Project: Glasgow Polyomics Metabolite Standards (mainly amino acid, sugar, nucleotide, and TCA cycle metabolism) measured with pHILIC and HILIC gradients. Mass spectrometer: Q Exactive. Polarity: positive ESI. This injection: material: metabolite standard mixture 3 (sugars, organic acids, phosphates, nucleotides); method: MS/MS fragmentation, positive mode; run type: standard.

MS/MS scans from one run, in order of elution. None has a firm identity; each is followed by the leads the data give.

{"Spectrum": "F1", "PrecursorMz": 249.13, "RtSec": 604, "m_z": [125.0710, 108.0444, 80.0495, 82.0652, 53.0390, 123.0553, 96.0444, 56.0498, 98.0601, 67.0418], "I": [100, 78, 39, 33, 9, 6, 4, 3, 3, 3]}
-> The ion at 125.0710 would be the monomer if this is a proton-bound dimer. Low-mass fragments fit 53.0390 C4H5+.

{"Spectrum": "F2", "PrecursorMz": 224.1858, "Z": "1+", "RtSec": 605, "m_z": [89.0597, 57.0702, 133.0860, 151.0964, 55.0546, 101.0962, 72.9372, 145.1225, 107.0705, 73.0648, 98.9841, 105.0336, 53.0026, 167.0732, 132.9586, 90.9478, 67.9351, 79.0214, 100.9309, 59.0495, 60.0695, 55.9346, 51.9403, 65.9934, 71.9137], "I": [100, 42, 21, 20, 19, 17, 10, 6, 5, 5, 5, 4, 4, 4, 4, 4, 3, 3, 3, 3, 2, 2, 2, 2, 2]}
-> Low-mass fragments fit 151.0964 C6H15O4+, 107.0705 C4H11O3+.

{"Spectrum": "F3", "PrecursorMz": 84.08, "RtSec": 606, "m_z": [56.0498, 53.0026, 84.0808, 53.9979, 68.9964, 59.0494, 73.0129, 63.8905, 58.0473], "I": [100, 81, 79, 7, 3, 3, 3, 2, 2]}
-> Low-mass fragments fit 56.0498 C3H6N+.

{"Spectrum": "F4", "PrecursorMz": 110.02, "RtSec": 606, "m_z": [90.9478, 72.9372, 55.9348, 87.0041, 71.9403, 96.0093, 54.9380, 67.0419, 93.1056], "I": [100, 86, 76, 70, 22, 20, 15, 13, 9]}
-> Likely inorganic or metal-containing ion. Confidence 0.80.

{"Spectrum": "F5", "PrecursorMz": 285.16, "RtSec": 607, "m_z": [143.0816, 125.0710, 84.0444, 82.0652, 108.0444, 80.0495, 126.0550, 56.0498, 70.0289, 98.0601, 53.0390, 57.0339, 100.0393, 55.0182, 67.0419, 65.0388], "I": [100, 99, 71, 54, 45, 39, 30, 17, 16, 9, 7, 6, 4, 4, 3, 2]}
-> The ion at 143.0816 would be the monomer if this is a proton-bound dimer. Low-mass fragments fit 126.0550 C6H8NO2+, 125.0710 C6H9N2O+, 108.0444 C6H6NO+, 98.0601 C5H8NO+, 84.0444 C4H6NO+, 82.0652 C5H8N+, 80.0495 C5H6N+, 70.0289 C3H4NO+, 57.0339 C3H5O+, 56.0498 C3H6N+, 53.0390 C4H5+. Possible markers: 84.0444 (glutamate or glutamine fragment).

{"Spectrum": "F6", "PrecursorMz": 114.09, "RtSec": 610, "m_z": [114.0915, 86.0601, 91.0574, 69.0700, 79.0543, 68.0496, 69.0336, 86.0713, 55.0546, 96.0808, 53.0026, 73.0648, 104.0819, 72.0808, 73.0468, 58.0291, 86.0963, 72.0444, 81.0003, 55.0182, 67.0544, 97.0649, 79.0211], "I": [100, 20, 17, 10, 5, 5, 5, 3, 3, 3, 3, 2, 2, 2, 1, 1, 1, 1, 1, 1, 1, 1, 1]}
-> Low-mass fragments fit 96.0808 C6H10N+, 86.0713 C3H8N3+, 86.0601 C4H8NO+, 73.0648 C4H9O+, 72.0808 C4H10N+, 69.0700 C5H9+, 69.0336 C4H5O+, 68.0496 C4H6N+, 58.0291 C2H4NO+, 55.0546 C4H7+.

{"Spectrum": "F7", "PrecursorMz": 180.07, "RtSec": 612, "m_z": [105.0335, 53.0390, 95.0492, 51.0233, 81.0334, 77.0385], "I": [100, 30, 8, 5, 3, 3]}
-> Unassigned.

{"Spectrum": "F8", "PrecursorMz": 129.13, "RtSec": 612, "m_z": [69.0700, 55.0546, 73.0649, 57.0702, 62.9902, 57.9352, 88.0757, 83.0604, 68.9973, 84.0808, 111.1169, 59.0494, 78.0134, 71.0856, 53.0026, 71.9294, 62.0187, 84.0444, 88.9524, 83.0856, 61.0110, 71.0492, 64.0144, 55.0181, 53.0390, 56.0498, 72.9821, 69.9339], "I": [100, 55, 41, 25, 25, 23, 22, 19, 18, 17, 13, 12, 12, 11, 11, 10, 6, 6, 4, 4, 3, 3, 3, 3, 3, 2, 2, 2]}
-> Unassigned.

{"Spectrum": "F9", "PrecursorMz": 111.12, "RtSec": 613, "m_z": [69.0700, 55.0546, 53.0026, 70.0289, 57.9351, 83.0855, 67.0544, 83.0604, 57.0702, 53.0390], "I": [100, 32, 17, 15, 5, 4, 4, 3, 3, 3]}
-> Unknown.

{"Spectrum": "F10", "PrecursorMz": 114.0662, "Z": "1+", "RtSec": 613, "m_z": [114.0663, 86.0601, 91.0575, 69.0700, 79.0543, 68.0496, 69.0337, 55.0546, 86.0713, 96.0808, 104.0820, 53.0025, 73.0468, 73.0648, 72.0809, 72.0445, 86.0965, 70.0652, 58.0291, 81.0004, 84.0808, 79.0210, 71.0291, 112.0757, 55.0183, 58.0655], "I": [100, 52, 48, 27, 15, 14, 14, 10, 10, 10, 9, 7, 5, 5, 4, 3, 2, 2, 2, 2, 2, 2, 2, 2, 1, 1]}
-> Low-mass fragments fit 86.0713 C3H8N3+, 86.0601 C4H8NO+, 73.0648 C4H9O+, 69.0700 C5H9+, 69.0337 C4H5O+, 68.0496 C4H6N+, 55.0546 C4H7+.

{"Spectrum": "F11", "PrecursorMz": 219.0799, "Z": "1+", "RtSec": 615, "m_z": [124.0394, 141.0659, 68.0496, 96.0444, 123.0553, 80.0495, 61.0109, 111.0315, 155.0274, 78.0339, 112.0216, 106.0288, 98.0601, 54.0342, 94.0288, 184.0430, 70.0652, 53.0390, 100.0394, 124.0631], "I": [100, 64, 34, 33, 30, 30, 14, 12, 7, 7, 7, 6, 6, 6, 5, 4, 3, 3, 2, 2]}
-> Low-mass fragments fit 141.0659 C6H9N2O2+, 98.0601 C5H8NO+, 96.0444 C5H6NO+, 80.0495 C5H6N+, 68.0496 C4H6N+, 54.0342 C3H4N+.

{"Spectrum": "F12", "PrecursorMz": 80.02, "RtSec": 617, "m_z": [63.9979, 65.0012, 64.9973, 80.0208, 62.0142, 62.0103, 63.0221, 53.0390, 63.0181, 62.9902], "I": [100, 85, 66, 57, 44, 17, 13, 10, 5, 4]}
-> No confident match or formula.

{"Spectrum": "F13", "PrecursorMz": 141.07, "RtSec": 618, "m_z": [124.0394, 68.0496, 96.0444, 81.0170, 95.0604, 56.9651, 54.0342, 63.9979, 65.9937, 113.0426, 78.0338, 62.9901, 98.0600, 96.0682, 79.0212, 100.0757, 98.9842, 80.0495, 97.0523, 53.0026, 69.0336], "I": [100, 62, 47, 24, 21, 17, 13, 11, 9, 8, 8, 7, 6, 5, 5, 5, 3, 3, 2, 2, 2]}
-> No confident match or formula.

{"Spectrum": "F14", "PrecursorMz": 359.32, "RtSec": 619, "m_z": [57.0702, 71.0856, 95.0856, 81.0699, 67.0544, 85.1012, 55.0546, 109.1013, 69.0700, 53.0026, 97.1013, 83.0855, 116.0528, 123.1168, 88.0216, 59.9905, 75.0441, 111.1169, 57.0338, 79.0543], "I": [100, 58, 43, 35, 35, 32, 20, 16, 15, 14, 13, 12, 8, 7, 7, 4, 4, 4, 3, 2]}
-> Low-mass fragments fit 123.1168 C9H15+, 109.1013 C8H13+, 97.1013 C7H13+, 95.0856 C7H11+, 85.1012 C6H13+, 83.0855 C6H11+, 81.0699 C6H9+, 71.0856 C5H11+, 69.0700 C5H9+, 67.0544 C5H7+, 57.0702 C4H9+, 55.0546 C4H7+.

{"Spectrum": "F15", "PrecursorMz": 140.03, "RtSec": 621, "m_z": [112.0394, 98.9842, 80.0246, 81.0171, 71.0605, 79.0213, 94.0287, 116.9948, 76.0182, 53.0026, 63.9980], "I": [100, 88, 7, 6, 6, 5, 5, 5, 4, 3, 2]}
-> No annotation.

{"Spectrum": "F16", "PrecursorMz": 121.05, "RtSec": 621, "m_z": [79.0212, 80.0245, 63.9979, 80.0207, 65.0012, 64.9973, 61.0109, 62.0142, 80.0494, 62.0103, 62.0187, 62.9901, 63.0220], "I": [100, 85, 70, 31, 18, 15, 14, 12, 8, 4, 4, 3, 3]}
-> Low-mass fragments fit 80.0245 C3H2N3+.

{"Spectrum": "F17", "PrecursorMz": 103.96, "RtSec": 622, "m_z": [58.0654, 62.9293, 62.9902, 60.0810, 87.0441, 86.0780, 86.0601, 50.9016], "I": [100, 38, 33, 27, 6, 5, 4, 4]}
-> No annotation.

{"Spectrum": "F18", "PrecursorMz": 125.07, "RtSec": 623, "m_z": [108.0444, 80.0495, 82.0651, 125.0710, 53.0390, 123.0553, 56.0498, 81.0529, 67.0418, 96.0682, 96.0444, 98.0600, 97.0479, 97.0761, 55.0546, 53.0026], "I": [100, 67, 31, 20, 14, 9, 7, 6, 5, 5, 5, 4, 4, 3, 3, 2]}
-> Low-mass fragments fit 123.0553 C6H7N2O+, 108.0444 C6H6NO+, 96.0444 C5H6NO+, 82.0651 C5H8N+, 80.0495 C5H6N+, 56.0498 C3H6N+, 53.0390 C4H5+.

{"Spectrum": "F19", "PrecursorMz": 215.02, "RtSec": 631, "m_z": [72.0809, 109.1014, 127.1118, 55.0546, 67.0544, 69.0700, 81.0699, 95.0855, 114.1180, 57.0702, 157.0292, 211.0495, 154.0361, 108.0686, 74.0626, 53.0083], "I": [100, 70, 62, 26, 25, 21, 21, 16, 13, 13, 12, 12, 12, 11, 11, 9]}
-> Low-mass fragments fit 67.0544 C5H7+, 55.0546 C4H7+.
